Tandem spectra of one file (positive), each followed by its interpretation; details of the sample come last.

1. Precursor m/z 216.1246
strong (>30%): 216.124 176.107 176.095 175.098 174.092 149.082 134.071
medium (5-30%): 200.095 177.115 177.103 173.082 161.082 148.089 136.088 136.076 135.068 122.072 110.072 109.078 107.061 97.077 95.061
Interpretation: Tentative composition C11H14N5+. The call may need more than this one scan. Retention 6.6 min.

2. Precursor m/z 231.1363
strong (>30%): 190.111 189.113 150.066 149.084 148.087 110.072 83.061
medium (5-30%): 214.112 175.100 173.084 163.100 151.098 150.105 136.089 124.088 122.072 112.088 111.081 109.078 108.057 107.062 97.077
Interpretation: Composition C11H15N6+; not identified further. Another ion of the same compound would help confirm this. Retention 6.3 min.

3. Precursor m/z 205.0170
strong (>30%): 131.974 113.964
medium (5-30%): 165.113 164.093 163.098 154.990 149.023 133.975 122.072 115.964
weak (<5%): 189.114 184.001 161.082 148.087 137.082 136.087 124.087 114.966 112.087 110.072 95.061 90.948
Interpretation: Likely iron adduct ion: FeC7H9N4+. (p = 0.77). Retention 6.1 min.

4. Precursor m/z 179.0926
strong (>30%): 137.082 [C6H9N4+ (C2H2O lost)]
medium (5-30%): 179.093 [C8H11N4O+ precursor] 162.102 161.082 [C8H9N4+ (H2O lost)] 139.988 139.098 139.062 [C5H7N4O+ (C3H4 lost)] 138.103 138.086 136.087 [C7H10N3+ (HNCO lost)] 122.072 [C6H8N3+ (C2H3NO lost)] 120.056 [C6H6N3+ (C2H5NO lost)] 116.972 112.087 [C5H10N3+ (C3HNO lost)] 111.969 111.092 [C6H11N2+ (C2N2O lost)] 110.072 [C5H8N3+ (C3H3NO lost)] 97.076 [C5H9N2+ (C3H2N2O lost)] 96.056 [C4H6N3+ (C4H5NO lost)] 95.061 [C5H7N2+ (C3H4N2O lost)]
weak (<5%): 138.067 [C6H8N3O+ (C2H3N lost)] 81.045 [C4H5N2+ (C4H6N2O lost)]
Interpretation: Ion C8H11N4O+, likely [M+H]+ of C8H10N4O; structure open. (p = 0.83). Retention 6.4 min.

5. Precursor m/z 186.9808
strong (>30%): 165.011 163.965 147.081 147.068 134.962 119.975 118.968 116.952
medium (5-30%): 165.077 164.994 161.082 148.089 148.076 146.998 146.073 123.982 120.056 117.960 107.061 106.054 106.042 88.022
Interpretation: Reads as inorganic or metal-containing ion. This scan alone may not settle the call. (p = 0.78). Retention 6.3 min.

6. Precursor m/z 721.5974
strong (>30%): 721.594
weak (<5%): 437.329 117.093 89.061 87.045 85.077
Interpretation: Tentative composition C42H82NaO7+. Another ion of the same compound would help confirm this. Retention 6.4 min.

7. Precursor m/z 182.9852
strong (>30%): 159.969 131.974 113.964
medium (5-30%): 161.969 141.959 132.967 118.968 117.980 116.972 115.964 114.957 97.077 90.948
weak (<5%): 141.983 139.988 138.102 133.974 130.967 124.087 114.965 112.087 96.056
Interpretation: Reads as inorganic or metal-containing ion. (p = 0.80). Retention 6.4 min.

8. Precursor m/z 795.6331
strong (>30%): 795.631 [C45H88NaO9+ precursor] 511.360 [C27H52NaO7+]
medium (5-30%): 512.364
weak (<5%): 551.516 523.483 341.308 229.108 [C11H17O5+] 227.089 [C9H16NaO5+] 149.082 131.072 117.093 109.103 101.061 97.102 95.087 89.061 87.045 85.102 85.077 83.087 81.071 75.045 [C3H7O2+]
Interpretation: Ion C45H88NaO9+, likely [M+Na]+ of C45H88O9; structure open. Class: Glycerolipids. (p = 0.86). Retention 6.7 min.
Structure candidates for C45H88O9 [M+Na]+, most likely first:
- CCCCCCCCCCCCCCCCCC(=O)OCC(O)COCC(O)COCC(O)COC(=O)CCCCCCCCCCCCCCCCC, p=8%
- CCCCCCCCC(C)CCCCCCCC(=O)OCC(O)COCC(O)COCC(O)COC(=O)CCCCCCCC(C)CCCCCCCC, p=3%
- something else, p=89%

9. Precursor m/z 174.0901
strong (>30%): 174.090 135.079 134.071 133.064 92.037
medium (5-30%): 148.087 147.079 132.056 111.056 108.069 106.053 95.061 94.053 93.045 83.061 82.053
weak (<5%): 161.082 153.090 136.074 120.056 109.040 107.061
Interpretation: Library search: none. No confident formula. Low-mass fragments fit 134.071 C7H8N3+, 132.056 C7H6N3+. Retention 6.2 min.

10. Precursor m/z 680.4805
strong (>30%): 663.453 [C42H64O4P+ (NH3 lost)] 607.391 [C38H56O4P+ (C4H11N lost)] 551.328 [C34H48O4P+] 496.269 495.265 [C30H40O4P+] 439.203 [C26H32O4P+]
medium (5-30%): 664.456 608.394 552.332 440.207 384.144 383.141 [C22H24O4P+] 341.305 327.078 [C18H16O4P+] 123.117 [C9H15+] 109.101 [C8H13+] 97.102 [C7H13+] 95.086 [C7H11+] 83.086 [C6H11+] 81.070 [C6H9+]
weak (<5%): 111.118 85.102
Interpretation: Likely Tris(2,4-di-tert-butylphenyl)phosphate, CC(C)(C)c1ccc(OP(=O)(Oc2ccc(C(C)(C)C)cc2C(C)(C)C)Oc2ccc(C(C)(C)C)cc2C(C)(C)C)c(C(C)(C)C)c1 (C42H63O4P, [M+NH4]+). Class: Organic phosphoric acids and derivatives. (p = 0.83). Retention 6.1 min.
Structure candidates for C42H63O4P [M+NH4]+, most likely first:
- Tris(2,4-di-tert-butylphenyl)phosphate, CC(C)(C)c1ccc(OP(=O)(Oc2ccc(C(C)(C)C)cc2C(C)(C)C)Oc2ccc(C(C)(C)C)cc2C(C)(C)C)c(C(C)(C)C)c1, p=83%
- something else, p=17%

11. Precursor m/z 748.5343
strong (>30%): 283.263 [C18H35O2+]
medium (5-30%): 731.505 [C36H76O12P+ (NH3 lost)] 311.300 297.284 284.266 133.086 [C6H13O3+] 125.000 [C2H6O4P+] 117.093 89.060 [C4H9O2+] 87.093 85.102 [C6H13+] 85.077
weak (<5%): 732.527 283.233 175.135 169.028 141.165 115.076 99.082 87.045 83.086
Interpretation: Likely CCCCCCCCCCOCCOCCOCCOCCOP(=O)(O)OCCOCCOCCOCCOCCCCCCCCCC or a close isomer (C36H75O12P, [M+NH4]+). Class: Organic phosphoric acids and derivatives. This scan alone may not settle the call. (p = 0.70). Retention 6.6 min.
Structure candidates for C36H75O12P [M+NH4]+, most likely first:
- CCCCCCCCCCOCCOCCOCCOCCOP(=O)(O)OCCOCCOCCOCCOCCCCCCCCCC, p=70%
- something else, p=30%

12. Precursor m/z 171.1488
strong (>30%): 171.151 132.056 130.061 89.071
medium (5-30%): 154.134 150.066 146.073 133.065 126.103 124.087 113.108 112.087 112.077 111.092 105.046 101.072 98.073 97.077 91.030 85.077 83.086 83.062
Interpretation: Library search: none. No confident formula. Low-mass fragments fit 126.103 C6H12N3+, 113.108 C6H13N2+, 111.092 C6H11N2+, 89.071 C3H9N2O+, 85.077 C4H9N2+, 83.086 C6H11+. Retention 6.6 min.

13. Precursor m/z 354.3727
strong (>30%): 354.373 [C23H48NO+ precursor]
medium (5-30%): 284.294 [C18H38NO+ (C5H10 lost)]
weak (<5%): 340.414 308.905 285.298 283.180 183.873 133.087 121.103 102.093 95.087 [C7H11+] 89.061 88.077 [C4H10NO+] 85.077
Interpretation: Ion C23H48NO+, likely [M+H]+ of C23H47NO; structure open. Class: Fatty Acyls. (p = 0.97). Retention 6.4 min.
Structure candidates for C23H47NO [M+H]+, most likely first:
- amylamine-C18:0, CCCCCCCCCCCCCCCCCC(=O)NCCCCC, p=11%
- N-(3-methylbutyl)octadecanamide, CCCCCCCCCCCCCCCCCC(=O)NCCC(C)C, p=9%
- CCCCCCCCCCCCCCCCCC(=O)NCC(C)CC (in silico), p=7%
- something else, p=73%

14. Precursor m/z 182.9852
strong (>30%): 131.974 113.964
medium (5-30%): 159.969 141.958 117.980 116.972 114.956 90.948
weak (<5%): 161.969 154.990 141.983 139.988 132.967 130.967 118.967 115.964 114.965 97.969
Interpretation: Reads as inorganic or metal-containing ion. (p = 0.80). Retention 6.0 min.

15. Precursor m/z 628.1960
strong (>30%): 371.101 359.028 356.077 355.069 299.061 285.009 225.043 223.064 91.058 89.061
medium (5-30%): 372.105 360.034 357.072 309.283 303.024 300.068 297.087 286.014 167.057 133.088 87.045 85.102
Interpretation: Reads as siloxane background ion. (p = 0.95). Retention 6.0 min.

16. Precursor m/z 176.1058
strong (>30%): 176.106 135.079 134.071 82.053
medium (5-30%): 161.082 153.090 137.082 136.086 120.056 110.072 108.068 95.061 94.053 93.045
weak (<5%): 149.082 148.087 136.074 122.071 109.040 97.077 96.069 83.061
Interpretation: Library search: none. No confident formula. Low-mass fragments fit 137.082 C6H9N4+, 134.071 C7H8N3+, 120.056 C6H6N3+. Retention 6.4 min.

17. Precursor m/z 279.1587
strong (>30%): 149.023 [C8H5O3+]
medium (5-30%): 150.027
weak (<5%): 110.073
Interpretation: Ion C16H23O4+, likely [M+H]+ of C16H22O4; structure open. Class: Benzene and substituted derivatives. (p = 0.98). Retention 6.6 min.
Structure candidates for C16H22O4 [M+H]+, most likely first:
- Dibutyl phthalate, CCCCOC(=O)c1ccccc1C(=O)OCCCC, p=30%
- Diisobutyl phthalate, CC(C)COC(=O)c1ccccc1C(=O)OCC(C)C, p=8%
- something else, p=62%

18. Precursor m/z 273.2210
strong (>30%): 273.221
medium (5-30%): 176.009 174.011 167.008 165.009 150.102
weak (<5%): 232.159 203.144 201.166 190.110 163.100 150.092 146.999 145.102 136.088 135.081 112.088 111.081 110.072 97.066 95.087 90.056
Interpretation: Tentative composition C19H29O+. This scan alone may not settle the call. Retention 6.4 min.

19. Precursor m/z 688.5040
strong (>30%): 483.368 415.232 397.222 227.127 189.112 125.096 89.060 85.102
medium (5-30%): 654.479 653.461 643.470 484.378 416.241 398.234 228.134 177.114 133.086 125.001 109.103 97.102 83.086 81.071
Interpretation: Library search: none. No confident formula. Low-mass fragments fit 125.096 C8H13O+, 97.102 C7H13+, 89.060 C4H9O2+, 85.102 C6H13+, 83.086 C6H11+. Retention 6.0 min.

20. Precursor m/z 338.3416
strong (>30%): 338.342 [C22H44NO+ precursor] 321.314 [C22H41O+ (NH3 lost)] 135.119 109.101 [C8H13+] 97.102 [C7H13+] 95.086 [C7H11+] 83.086 [C6H11+] 81.070 [C6H9+]
medium (5-30%): 322.317 303.305 [C22H39+ (H2O + NH3 lost)] 149.134 125.096 [C8H13O+] 123.117 [C9H15+] 121.101 [C9H13+] 114.092 [C6H12NO+] 111.117 [C8H15+] 111.082 107.087 100.077 97.065 [C6H9O+] 93.070 [C7H9+] 85.102 [C6H13+]
Interpretation: Ion C22H44NO+, likely [M+H]+ of C22H43NO; structure open. Class: Fatty Acyls. (p = 0.97). Retention 6.2 min.

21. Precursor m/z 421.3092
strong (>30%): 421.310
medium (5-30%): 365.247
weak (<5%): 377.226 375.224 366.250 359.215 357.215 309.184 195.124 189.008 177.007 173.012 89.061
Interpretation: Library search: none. Formula candidates: C29H41O2+ (36% of fragment height). Neutral losses: C4H8 to 365.247. Retention 6.6 min.

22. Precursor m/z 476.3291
strong (>30%): 403.239 [C24H36O3P+ (C4H11N lost)] 347.177 [C20H28O3P+] 291.114 [C16H20O3P+]
medium (5-30%): 460.306 459.302 [C28H44O3P+ (NH3 lost)] 404.243 348.180 292.117 235.052 [C12H12O3P+]
weak (<5%): 347.137 291.083 236.059 89.061
Interpretation: Tentatively bis(2,4-ditert-butylphenyl) hydrogen phosphite, CC(C)(C)c1ccc(OP(O)Oc2ccc(C(C)(C)C)cc2C(C)(C)C)c(C(C)(C)C)c1 (C28H43O3P, [M+NH4]+). Class: Benzene and substituted derivatives. (p = 0.59). Retention 6.1 min.
Structure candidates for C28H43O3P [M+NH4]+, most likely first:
- bis(2,4-ditert-butylphenyl) hydrogen phosphite, CC(C)(C)c1ccc(OP(O)Oc2ccc(C(C)(C)C)cc2C(C)(C)C)c(C(C)(C)C)c1, p=59%
- something else, p=41%

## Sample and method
Listed for the study as a whole: Homo sapiens, environmental samples
Mass spectrometer: Orbitrap (Q-Exactive)
Preparation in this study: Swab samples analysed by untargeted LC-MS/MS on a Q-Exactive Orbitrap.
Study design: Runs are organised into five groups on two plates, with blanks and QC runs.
Material: swab
